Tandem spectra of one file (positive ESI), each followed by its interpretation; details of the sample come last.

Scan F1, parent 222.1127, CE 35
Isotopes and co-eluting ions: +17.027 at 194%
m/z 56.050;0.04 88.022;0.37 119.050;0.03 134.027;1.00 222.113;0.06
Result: The ion is C12H16NO3+. This ion alone may not settle the call. Some main peaks are unassigned, so the spectrum may be mixed. RT = 11.1 min

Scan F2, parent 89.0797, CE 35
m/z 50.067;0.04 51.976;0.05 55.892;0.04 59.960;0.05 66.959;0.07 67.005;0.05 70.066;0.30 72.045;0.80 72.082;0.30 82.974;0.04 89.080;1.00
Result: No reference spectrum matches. No formula scored well. RT = 11.3 min

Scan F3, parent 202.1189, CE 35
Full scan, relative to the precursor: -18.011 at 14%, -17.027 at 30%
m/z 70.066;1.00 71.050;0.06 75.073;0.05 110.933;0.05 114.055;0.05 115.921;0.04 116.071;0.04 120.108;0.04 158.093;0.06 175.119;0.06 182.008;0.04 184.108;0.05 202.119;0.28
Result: Ion formula probably C8H16N3O3+. RT = 11.3 min.
Peak assignments: 202.119 precursor; 184.108 C8H14N3O2+; 158.093 C6H12N3O2+; 116.071 C5H10NO2+; 114.055 C5H8NO2+; 71.050 C4H7O+; 70.066 C4H8N+

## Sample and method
Organism: Bacteroides thetaiotaomicron
Mass spectrometer: Thermo Q-Exactive HF
This injection: treatment: 13C-labelled inulin tracer; material: microbial cells; method: HILIC-HRMS; strain: ATCC 29148; time: 24 h; sample source: Bacteroides thetaiotaomicron cells
Project: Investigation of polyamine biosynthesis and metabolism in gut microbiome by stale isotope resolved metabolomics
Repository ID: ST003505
